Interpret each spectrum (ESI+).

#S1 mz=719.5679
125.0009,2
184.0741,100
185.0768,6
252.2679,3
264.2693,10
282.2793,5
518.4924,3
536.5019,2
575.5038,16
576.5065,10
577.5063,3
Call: Likely formula C39H79N2O7P ([M+H]+, ion C39H80N2O7P+). It comes off at 9.5 min.
Peak formulas, by exact mass: 575.5038: C37H67O4+ (loss of C2H13N2O3P) | 282.2793: C18H36NO+ | 264.2693: C18H34N+ | 184.0741: C5H15NO4P+

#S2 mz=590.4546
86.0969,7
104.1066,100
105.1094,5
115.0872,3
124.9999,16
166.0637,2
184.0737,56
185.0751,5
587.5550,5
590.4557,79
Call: Tentatively the lipid LPC O-24:2 (C32H64NO6P, [M+H]+). It comes off at 8.8 min.
Peak formulas, by exact mass: 590.4557: precursor | 184.0737: C5H15NO4P+ | 124.9999: C2H6O4P+ | 104.1066: C5H14NO+ | 86.0969: C5H12N+

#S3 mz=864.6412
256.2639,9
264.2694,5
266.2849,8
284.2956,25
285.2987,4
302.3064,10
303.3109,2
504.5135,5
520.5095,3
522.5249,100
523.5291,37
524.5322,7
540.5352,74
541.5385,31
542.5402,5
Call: Tentatively the lipid Hex2Cer 34:0;O2 (C46H89NO13, [M+H]+). It comes off at 9.6 min.
Peak formulas, by exact mass: 540.5352: C34H70NO3+ | 522.5249: C34H68NO2+ | 504.5135: C34H66NO+ | 302.3064: C18H40NO2+ | 284.2956: C18H38NO+ | 266.2849: C18H36N+ | 264.2694: C18H34N+ | 256.2639: C16H34NO+

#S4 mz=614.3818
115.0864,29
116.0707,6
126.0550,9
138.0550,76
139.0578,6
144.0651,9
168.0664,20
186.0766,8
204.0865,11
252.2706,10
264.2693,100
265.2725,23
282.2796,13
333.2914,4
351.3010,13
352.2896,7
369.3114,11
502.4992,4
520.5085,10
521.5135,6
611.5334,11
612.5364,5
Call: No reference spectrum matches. No formula scored well. By mass alone: 168.0664 C8H10NO3+, 144.0651 C6H10NO3+, 138.0550 C7H8NO2+, 126.0550 C6H8NO2+, 116.0707 C5H10NO2+, 115.0864 C5H11N2O+. It comes off at 9.0 min.

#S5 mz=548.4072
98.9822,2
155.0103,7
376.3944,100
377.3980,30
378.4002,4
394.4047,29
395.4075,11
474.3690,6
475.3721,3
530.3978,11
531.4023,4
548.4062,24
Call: Likely the lipid LPE O-24:2 (C29H58NO6P, [M+H]+). It comes off at 8.7 min.
Peak formulas, by exact mass: 548.4062: precursor | 530.3978: C29H57NO5P+ (loss of H2O) | 394.4047: C26H52NO+ (loss of C3H7O5P) | 376.3944: C26H50N+ (loss of C3H9O6P) | 155.0103: C3H8O5P+

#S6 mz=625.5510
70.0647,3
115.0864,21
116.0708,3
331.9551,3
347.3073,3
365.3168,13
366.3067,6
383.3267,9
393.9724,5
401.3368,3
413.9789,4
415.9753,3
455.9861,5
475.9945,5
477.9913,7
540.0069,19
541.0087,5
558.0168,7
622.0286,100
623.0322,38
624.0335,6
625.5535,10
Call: Ion formula C37H73N2O5+; adduct and structure open. Much of the strong signal is not assigned to this ion. It comes off at 9.1 min.

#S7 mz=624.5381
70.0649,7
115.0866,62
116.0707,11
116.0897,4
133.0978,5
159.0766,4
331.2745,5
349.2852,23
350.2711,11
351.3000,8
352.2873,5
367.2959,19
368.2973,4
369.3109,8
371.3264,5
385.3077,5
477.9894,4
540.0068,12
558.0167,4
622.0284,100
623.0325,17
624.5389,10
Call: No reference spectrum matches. No formula scored well. By mass alone: 116.0707 C5H10NO2+, 115.0866 C5H11N2O+, 70.0649 C4H8N+. It comes off at 8.9 min.

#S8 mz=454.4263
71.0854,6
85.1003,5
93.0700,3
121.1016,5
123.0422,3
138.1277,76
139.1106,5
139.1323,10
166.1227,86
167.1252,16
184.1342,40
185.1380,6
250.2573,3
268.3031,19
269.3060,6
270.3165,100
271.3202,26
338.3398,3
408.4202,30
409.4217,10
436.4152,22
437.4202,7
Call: [M+H]+ of C28H55NO3; a weak lead is 10-(octadecylamino)-10-oxodecanoic acid, CCCCCCCCCCCCCCCCCCNC(=O)CCCCCCCCC(=O)O or something close to it. Class: Fatty Acyls. It comes off at 9.1 min.
Chance of each structure for C28H55NO3 [M+H]+: 10-(octadecylamino)-10-oxodecanoic acid, CCCCCCCCCCCCCCCCCCNC(=O)CCCCCCCCC(=O)O: 0.69 | other: 0.31
Peak formulas, by exact mass: 436.4152: C28H54NO2+ (loss of H2O) | 408.4202: C27H54NO+ (loss of CH2O2) | 270.3165: C18H40N+ (loss of C10H16O3) | 184.1342: C10H18NO2+ | 166.1227: C10H16NO+ | 138.1277: C9H16N+ | 121.1016: C9H13+ | 85.1003: C6H13+ | 71.0854: C5H11+

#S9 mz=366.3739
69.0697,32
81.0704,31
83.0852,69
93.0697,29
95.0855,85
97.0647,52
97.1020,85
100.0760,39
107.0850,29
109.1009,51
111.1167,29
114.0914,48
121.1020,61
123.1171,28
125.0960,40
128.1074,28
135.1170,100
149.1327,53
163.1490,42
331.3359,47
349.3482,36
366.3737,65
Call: Tentatively the lipid FA 24:1 amide (C24H47NO, [M+H]+). It comes off at 9.8 min.
Peak formulas, by exact mass: 366.3737: precursor | 349.3482: C24H45O+ (loss of NH3) | 331.3359: C24H43+ (loss of H2O + NH3) | 163.1490: C12H19+ | 149.1327: C11H17+ | 135.1170: C10H15+ | 128.1074: C7H14NO+ | 125.0960: C8H13O+ | 123.1171: C9H15+ | 121.1020: C9H13+ | 114.0914: C6H12NO+ | 111.1167: C8H15+ | 109.1009: C8H13+ | 107.0850: C8H11+ | 100.0760: C5H10NO+ | 97.1020: C7H13+ | 97.0647: C6H9O+ | 95.0855: C7H11+ | 93.0697: C7H9+ | 83.0852: C6H11+ | 81.0704: C6H9+ | 69.0697: C5H9+

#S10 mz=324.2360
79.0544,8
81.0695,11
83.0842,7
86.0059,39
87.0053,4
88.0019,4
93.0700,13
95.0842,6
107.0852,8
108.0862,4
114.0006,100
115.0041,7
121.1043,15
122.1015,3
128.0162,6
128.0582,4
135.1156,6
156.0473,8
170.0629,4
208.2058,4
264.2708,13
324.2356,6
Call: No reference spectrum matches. Ranked ion formulas (unconfirmed): C19H34NOS+, score 0.77. Top candidate: [M+H]+ of C19H33NOS. Assuming C19H34NOS+: peaks explained: 156.0473 C7H10NOS+, 128.0162 C5H6NOS+, 114.0006 C4H4NOS+, 107.0852 C8H11+, 93.0700 C7H9+, 86.0059 C3H4NS+, 81.0695 C6H9+, 79.0544 C6H7+. It comes off at 8.7 min.

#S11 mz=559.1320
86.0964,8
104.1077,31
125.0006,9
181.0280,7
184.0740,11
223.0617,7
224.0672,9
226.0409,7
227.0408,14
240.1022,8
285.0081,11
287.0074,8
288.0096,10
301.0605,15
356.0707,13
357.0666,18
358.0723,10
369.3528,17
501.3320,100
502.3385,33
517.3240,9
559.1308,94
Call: Reads as siloxane background ion. This scan alone may not settle the call. It comes off at 8.4 min.

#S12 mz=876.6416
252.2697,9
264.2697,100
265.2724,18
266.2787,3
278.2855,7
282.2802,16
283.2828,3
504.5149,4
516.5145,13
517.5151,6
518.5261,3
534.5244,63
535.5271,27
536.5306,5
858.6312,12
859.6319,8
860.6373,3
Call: Tentatively the lipid Hex2Cer 35:1;O2 (C47H89NO13, [M+H]+). It comes off at 9.7 min.
Peak formulas, by exact mass: 858.6312: C47H88NO12+ (loss of H2O) | 534.5244: C35H68NO2+ | 516.5145: C35H66NO+ | 504.5149: C34H66NO+ | 282.2802: C18H36NO+ | 278.2855: C19H36N+ | 264.2697: C18H34N+ | 252.2697: C17H34N+

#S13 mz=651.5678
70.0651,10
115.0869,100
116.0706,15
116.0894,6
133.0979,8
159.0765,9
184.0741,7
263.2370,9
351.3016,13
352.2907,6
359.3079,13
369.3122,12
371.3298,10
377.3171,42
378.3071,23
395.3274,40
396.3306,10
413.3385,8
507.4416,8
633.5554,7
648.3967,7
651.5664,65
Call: Likely formula C39H74N2O5 ([M+H]+, ion C39H75N2O5+). Class: Carboxylic acids and derivatives. It comes off at 9.3 min.
Chance of each structure for C39H74N2O5 [M+H]+: CCCCCCCCC=CC(CCCCCCC(=O)NC(CCCN)C(=O)O)OC(=O)CCCCCCCCCCCCCCC: 0.15 | CCCCCCCCC=CCCCCCCCC(=O)OC(CCCCCCCC)CCCCCCC(=O)NC(CCCN)C(=O)O: 0.13 | CCCCCCCCC=CCCCCCC(CC(=O)NC(CCCN)C(=O)O)OC(=O)CCCCCCCCCCCCCCC (in silico): 0.06 | other: 0.66
Peak formulas, by exact mass: 651.5664: precursor | 633.5554: C39H73N2O4+ (loss of H2O) | 507.4416: C32H59O4+ (loss of C7H16N2O) | 413.3385: C23H45N2O4+ | 395.3274: C23H43N2O3+ | 377.3171: C23H41N2O2+ | 369.3122: C21H41N2O3+ | 351.3016: C21H39N2O2+ | 263.2370: C18H31O+ | 159.0765: C6H11N2O3+ | 133.0979: C5H13N2O2+ | 116.0706: C5H10NO2+ | 115.0869: C5H11N2O+ | 70.0651: C4H8N+

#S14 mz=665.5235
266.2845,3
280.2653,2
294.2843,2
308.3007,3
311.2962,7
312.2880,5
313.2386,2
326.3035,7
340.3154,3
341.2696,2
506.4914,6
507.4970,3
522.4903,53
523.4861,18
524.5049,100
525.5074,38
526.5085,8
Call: Tentatively the lipid PE-Cer 33:0;O3 (C35H73N2O7P, [M+H]+). It comes off at 8.9 min.
Peak formulas, by exact mass: 524.5049: C33H66NO3+ (loss of C2H8NO4P) | 523.4861: C32H63N2O3+ (loss of C3H11O4P) | 522.4903: C33H64NO3+ (loss of C2H10NO4P) | 506.4914: C33H64NO2+ (loss of C2H10NO5P) | 311.2962: C20H39O2+

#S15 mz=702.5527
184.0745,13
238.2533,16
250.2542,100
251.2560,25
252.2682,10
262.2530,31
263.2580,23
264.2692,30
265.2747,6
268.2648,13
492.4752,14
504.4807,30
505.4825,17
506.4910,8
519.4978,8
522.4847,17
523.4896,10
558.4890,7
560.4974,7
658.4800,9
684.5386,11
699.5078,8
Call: Likely the lipid HexCer 33:1;O3 (C39H75NO9, [M+H]+). This scan alone may not settle the call. It comes off at 9.3 min.
Peak formulas, by exact mass: 684.5386: C39H74NO8+ (loss of H2O) | 558.4890: C36H64NO3+ (loss of C3H12O6) | 523.4896: C37H63O+ (loss of C2H13NO8) | 268.2648: C17H34NO+ | 264.2692: C18H34N+ | 262.2530: C18H32N+ | 252.2682: C17H34N+ | 250.2542: C17H32N+ | 238.2533: C16H32N+

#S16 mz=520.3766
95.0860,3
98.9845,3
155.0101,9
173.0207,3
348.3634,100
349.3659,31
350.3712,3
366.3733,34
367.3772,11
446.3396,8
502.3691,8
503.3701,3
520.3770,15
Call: Likely the lipid LPE O-22:2 (C27H54NO6P, [M+H]+). It comes off at 8.0 min.
Peak formulas, by exact mass: 520.3770: precursor | 446.3396: C24H49NO4P+ (loss of C3H6O2) | 366.3733: C24H48NO+ (loss of C3H7O5P) | 348.3634: C24H46N+ (loss of C3H9O6P) | 155.0101: C3H8O5P+

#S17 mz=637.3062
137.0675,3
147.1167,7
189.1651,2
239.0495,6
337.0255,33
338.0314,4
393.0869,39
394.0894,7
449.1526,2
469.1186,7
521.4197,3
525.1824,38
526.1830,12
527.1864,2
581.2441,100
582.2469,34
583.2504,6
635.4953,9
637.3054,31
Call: Tentative composition C33H51O8P2+. It comes off at 8.2 min.
Chance of each structure for C33H50O8P2 [M+H]+: CC(C)(C)c1ccc(OP2(=O)OCC3(CO2)COP(=O)(Oc2ccc(C(C)(C)C)cc2C(C)(C)C)OC3)c(C(C)(C)C)c1: 0.47 | other: 0.53
Peak formulas, by exact mass: 637.3054: precursor | 581.2441: C29H43O8P2+ (loss of C4H8) | 525.1824: C25H35O8P2+ (loss of C8H16) | 469.1186: C21H27O8P2+ (loss of C12H24) | 393.0869: C15H23O8P2+ | 147.1167: C11H15+

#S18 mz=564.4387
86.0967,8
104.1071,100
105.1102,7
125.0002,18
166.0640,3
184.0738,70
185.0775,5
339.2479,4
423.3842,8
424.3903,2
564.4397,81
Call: Tentatively the lipid LPC O-22:1 (C30H62NO6P, [M+H]+). It comes off at 8.5 min.
Peak formulas, by exact mass: 564.4397: precursor | 423.3842: C27H51O3+ (loss of C3H12NO3P) | 184.0738: C5H15NO4P+ | 125.0002: C2H6O4P+ | 104.1071: C5H14NO+ | 86.0967: C5H12N+

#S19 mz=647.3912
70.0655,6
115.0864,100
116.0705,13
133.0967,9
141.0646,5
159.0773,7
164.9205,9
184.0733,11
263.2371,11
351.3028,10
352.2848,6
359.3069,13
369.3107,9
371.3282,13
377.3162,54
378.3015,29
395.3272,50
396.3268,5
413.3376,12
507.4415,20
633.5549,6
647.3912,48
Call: Tentative composition C35H55N2O9+. It comes off at 9.4 min.
Peak formulas, by exact mass: 647.3912: precursor | 413.3376: C23H45N2O4+ | 396.3268: C27H42NO+ | 395.3272: C23H43N2O3+ | 378.3015: C23H40NO3+ | 377.3162: C23H41N2O2+ | 371.3282: C21H43N2O3+ | 369.3107: C21H41N2O3+ | 359.3069: C23H39N2O+ | 352.2848: C21H38NO3+ | 263.2371: C18H31O+ | 184.0733: C9H12O4+• | 159.0773: C6H11N2O3+ | 133.0967: C5H13N2O2+ | 116.0705: C5H10NO2+ | 115.0864: C5H11N2O+ | 70.0655: C4H8N+

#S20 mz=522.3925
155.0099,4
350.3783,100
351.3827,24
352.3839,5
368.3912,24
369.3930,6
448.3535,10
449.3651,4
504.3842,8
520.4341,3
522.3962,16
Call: Tentatively the lipid LPE O-22:1 (C27H56NO6P, [M+H]+). It comes off at 8.6 min.
Peak formulas, by exact mass: 522.3962: precursor | 350.3783: C24H48N+ (loss of C3H9O6P)

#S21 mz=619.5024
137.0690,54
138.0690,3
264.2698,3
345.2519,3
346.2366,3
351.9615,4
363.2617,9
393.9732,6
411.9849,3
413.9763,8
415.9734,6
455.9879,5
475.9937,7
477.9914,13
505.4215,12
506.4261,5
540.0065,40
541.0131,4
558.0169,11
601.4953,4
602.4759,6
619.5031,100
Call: Ion formula C35H68N2NaO5+; adduct and structure open. Another ion of the same compound would help confirm this. It comes off at 8.8 min.

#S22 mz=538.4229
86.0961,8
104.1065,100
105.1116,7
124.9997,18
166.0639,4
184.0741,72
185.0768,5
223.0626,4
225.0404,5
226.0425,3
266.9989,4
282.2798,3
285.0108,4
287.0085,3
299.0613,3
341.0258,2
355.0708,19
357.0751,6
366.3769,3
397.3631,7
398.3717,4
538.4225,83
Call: Tentatively the lipid LPC O-20:0 (C28H60NO6P, [M+H]+). It comes off at 8.4 min.
Peak formulas, by exact mass: 538.4225: precursor | 184.0741: C5H15NO4P+ | 166.0639: C5H13NO3P+ | 124.9997: C2H6O4P+ | 104.1065: C5H14NO+ | 86.0961: C5H12N+

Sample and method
Source: Homo sapiens
MS platform: maXis
Extract: methanol
Material: saliva
Time: time point 5
Title: SEED - Saliva Metabolomics
MassIVE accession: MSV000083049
